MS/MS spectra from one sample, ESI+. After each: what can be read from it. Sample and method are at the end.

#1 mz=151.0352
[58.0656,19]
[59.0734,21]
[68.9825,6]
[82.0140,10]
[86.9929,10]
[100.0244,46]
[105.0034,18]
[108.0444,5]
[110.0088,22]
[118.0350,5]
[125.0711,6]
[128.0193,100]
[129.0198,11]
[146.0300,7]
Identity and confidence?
Reads as magnesium adduct ion (MgC5H7N2O2+). This scan alone may not settle the call. Eluted at 3.2 min.

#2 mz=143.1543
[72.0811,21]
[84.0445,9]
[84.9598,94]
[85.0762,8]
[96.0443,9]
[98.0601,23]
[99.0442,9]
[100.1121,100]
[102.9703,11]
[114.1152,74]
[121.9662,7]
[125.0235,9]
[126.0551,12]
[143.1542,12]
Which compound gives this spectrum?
C8H19N2+; most likely C8H18N2 as [M+H]+. No structure assigned. Eluted at 3.3 min.

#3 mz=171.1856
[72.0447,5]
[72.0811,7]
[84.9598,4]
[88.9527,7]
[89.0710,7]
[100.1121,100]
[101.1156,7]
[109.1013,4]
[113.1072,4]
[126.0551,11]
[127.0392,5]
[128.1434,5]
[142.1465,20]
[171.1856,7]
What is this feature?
C10H23N2+; most likely C10H22N2 as [M+H]+. No structure assigned. Eluted at 3.3 min.

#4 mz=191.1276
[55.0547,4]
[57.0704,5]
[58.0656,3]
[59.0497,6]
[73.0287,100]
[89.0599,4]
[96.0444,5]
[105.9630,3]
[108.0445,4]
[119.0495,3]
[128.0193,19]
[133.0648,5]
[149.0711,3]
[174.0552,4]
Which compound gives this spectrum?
C9H19O4+; most likely C9H18O4 as [M+H]+. No structure assigned. Eluted at 3.3 min.
Structure candidates for C9H18O4 [M+H]+, most likely first: 2-(2-butoxyethoxy)ethyl formate, CCCCOCCOCCOC=O: 0.14 | other: 0.86

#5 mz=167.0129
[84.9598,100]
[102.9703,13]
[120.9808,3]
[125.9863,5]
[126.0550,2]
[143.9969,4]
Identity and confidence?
Reads as inorganic or metal-containing ion. Eluted at 3.3 min.

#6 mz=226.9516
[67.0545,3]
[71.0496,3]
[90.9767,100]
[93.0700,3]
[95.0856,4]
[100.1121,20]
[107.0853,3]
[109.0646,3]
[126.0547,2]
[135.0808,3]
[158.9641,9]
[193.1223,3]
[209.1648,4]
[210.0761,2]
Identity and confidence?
Reads as salt cluster ion (C3H3O6Na4+). Eluted at 3.3 min.

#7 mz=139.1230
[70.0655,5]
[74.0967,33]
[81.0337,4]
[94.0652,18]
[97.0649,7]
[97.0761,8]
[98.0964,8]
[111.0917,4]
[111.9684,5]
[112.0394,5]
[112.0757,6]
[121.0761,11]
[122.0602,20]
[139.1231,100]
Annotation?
Precursor loses C2H4 to 111.0917, C3H6 to 97.0761, C2H7N to 94.0652. Tentative composition C8H15N2+. Eluted at 3.3 min.

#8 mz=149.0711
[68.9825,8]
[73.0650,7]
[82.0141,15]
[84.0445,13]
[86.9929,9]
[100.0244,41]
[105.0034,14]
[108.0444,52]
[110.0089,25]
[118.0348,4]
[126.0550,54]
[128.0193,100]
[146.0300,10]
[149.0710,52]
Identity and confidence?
Tentative composition C8H9N2O+. Some main peaks are unassigned, so the spectrum may be mixed. Eluted at 3.3 min.

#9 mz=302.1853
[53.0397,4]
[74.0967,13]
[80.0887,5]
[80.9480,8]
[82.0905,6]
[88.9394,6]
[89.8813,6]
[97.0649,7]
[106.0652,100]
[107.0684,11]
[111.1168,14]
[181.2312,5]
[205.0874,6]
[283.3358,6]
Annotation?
By mass alone: 111.1168 C8H15+, 106.0652 C7H8N+, 97.0649 C6H9O+, 74.0967 C4H12N+. No formula scored well. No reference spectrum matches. Eluted at 3.3 min.

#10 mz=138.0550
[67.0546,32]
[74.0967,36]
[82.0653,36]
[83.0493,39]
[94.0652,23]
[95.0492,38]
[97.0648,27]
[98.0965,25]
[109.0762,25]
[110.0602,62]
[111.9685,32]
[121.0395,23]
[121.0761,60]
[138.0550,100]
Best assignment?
Precursor loses CO to 110.0602, HNCO to 95.0492, CO2 to 94.0652. The ion is C7H8NO2+. Eluted at 3.4 min.

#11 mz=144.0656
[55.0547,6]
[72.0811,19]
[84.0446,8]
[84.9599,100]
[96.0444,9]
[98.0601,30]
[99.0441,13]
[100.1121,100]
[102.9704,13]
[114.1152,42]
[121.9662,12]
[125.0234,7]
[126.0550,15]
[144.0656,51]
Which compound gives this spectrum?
Precursor loses H2O to 126.0550, CH3NO to 99.0441, CH2O2 to 98.0601. The ion is C6H10NO3+. This scan alone may not settle the call. Some main peaks are unassigned, so the spectrum may be mixed. Eluted at 3.5 min.

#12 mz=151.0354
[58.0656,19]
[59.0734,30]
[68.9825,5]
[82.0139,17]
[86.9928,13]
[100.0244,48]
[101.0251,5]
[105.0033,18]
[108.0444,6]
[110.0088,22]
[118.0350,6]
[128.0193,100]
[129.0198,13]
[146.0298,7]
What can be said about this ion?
Reads as magnesium adduct ion (MgC5H7N2O2+). This scan alone may not settle the call. Eluted at 3.6 min.

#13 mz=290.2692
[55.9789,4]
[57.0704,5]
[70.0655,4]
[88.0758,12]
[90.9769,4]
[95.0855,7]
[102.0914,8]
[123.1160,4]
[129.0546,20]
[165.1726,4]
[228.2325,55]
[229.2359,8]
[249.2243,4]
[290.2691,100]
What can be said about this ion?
C16H36NO3+; most likely C16H35NO3 as [M+H]+. No structure assigned. This scan alone may not settle the call. Eluted at 3.6 min.

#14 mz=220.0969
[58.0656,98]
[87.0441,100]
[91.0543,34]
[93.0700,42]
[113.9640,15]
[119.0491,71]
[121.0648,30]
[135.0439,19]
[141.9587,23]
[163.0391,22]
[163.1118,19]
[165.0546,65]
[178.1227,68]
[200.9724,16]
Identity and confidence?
Precursor loses C5H7NO3 to 91.0543. Tentative composition C12H14NO3+. This spectrum alone may not be enough to confirm it. Eluted at 3.6 min.

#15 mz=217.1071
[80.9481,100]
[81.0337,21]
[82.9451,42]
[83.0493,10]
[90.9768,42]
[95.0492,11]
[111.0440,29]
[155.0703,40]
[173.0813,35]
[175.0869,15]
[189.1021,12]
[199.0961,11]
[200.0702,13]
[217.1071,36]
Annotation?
Precursor loses H2O to 199.0961. Tentative composition C10H17O5+. This spectrum alone may not be enough to confirm it. Some main peaks are unassigned, so the spectrum may be mixed. Eluted at 3.6 min.

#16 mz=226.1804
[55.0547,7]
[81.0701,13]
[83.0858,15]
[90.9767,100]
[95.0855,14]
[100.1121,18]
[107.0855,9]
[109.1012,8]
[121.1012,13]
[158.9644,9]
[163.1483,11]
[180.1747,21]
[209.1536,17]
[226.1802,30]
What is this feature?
Precursor loses NH3 to 209.1536, CH2O2 to 180.1747. Tentative composition C13H24NO2+. Eluted at 3.6 min.

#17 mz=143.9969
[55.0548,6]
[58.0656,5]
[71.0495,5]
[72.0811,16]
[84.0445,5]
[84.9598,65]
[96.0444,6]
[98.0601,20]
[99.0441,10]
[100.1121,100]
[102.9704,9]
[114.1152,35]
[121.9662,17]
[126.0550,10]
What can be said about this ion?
Reads as inorganic or metal-containing ion. This scan alone may not settle the call. Eluted at 3.7 min.

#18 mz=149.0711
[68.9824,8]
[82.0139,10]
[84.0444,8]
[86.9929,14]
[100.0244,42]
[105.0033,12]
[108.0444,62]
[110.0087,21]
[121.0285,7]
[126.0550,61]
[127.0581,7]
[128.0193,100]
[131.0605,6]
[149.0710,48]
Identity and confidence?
The ion is C8H9N2O+. This scan alone may not settle the call. Some main peaks are unassigned, so the spectrum may be mixed. Eluted at 3.7 min.

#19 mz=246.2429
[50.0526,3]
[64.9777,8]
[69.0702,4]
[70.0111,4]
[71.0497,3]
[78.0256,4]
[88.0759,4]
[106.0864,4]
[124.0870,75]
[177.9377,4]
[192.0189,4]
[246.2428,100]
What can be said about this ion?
The ion is C14H32NO2+. Eluted at 3.7 min.

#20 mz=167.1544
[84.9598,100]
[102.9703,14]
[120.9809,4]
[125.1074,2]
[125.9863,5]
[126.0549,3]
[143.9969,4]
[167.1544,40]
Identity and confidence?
Tentative composition C10H19N2+. Another ion of the same compound would help confirm this. Some main peaks are unassigned, so the spectrum may be mixed. Eluted at 3.8 min.

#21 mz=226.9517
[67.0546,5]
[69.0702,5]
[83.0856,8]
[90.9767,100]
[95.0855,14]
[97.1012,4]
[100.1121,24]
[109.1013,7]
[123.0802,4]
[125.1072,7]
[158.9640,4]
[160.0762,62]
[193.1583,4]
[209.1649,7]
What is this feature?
Reads as salt cluster ion (C3H3O6Na4+). Eluted at 3.8 min.

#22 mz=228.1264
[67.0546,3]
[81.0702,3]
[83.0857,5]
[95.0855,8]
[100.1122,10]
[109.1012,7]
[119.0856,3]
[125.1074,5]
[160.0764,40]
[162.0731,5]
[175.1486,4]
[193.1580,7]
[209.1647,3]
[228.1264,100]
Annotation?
By mass alone: 125.1074 C7H13N2+, 119.0856 C9H11+, 109.1012 C8H13+, 100.1122 C6H14N+, 95.0855 C7H11+, 83.0857 C6H11+, 81.0702 C6H9+, 67.0546 C5H7+. Candidate ion formulas, none certain: C11H19ClN3+ 0.14. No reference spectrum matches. Eluted at 3.8 min.

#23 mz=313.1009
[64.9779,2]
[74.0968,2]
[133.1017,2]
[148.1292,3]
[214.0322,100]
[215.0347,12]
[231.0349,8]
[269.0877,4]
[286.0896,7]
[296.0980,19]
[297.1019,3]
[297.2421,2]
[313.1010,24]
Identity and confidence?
Tentative composition C17H17N2O2S+. Eluted at 3.9 min.

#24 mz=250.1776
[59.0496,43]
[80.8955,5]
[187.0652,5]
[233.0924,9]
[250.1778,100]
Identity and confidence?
Tentatively 13-aminotridec-8-enoic acid, NCCCCC=CCCCCCCC(=O)O or a related isomer (C13H25NO2, [M+Na]+). Class: Fatty Acyls. Another ion of the same compound would help confirm this. Eluted at 3.9 min.

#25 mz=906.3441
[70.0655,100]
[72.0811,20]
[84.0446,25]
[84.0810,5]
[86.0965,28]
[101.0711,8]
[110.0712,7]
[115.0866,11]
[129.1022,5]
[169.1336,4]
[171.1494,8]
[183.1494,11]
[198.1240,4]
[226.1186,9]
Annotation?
By mass alone: 171.1494 C9H19N2O+, 115.0866 C5H11N2O+, 110.0712 C5H8N3+, 101.0711 C4H9N2O+, 86.0965 C5H12N+, 84.0446 C4H6NO+, 72.0811 C4H10N+, 70.0655 C4H8N+. Commonly read as 86.0965 (leucine or isoleucine immonium), 84.0446 (glutamate or glutamine fragment), 70.0655 (proline immonium), though other structures fit. No formula scored well. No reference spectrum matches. Eluted at 3.9 min.

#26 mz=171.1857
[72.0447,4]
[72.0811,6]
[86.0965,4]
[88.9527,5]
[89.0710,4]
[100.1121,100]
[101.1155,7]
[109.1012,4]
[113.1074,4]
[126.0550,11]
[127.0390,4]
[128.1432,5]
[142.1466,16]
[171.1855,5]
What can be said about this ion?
C10H23N2+; most likely C10H22N2 as [M+H]+. No structure assigned. Eluted at 4.0 min.

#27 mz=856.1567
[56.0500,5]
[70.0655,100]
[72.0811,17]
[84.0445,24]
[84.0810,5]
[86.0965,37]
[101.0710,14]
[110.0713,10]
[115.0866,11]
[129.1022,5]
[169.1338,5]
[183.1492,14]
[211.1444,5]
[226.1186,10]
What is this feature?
By mass alone: 115.0866 C5H11N2O+, 110.0713 C5H8N3+, 101.0710 C4H9N2O+, 86.0965 C5H12N+, 84.0810 C5H10N+, 84.0445 C4H6NO+, 72.0811 C4H10N+, 70.0655 C4H8N+. Commonly read as 86.0965 (leucine or isoleucine immonium), 84.0445 (glutamate or glutamine fragment), 70.0655 (proline immonium), though other structures fit. No formula scored well. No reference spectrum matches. Eluted at 4.0 min.

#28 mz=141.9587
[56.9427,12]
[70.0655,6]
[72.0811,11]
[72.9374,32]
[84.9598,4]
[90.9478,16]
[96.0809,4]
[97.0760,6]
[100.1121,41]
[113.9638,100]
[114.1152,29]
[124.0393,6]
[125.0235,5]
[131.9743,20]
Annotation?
Reads as inorganic or metal-containing ion. Eluted at 4.0 min.

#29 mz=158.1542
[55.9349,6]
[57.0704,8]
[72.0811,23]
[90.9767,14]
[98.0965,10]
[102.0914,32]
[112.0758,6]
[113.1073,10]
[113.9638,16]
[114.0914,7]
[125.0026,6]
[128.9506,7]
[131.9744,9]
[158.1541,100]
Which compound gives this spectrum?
Precursor loses C4H8 to 102.0914. C9H20NO+; most likely C9H19NO as [M+H]+. No structure assigned. Eluted at 4.0 min.
Structure candidates for C9H19NO [M+H]+, most likely first: N-(2-methylpropyl)pentanamide, CCCCC(=O)NCC(C)C: 0.11 | 3-methyl-N-(2-methylpropyl)butanamide, CC(C)CNC(=O)CC(C)C: 0.08 | N,N-dibutylformamide, CCCCN(C=O)CCCC: 0.04 | other: 0.77

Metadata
Sample origin: Homo sapiens
Acquired on: Q Exactive
Material: human milk
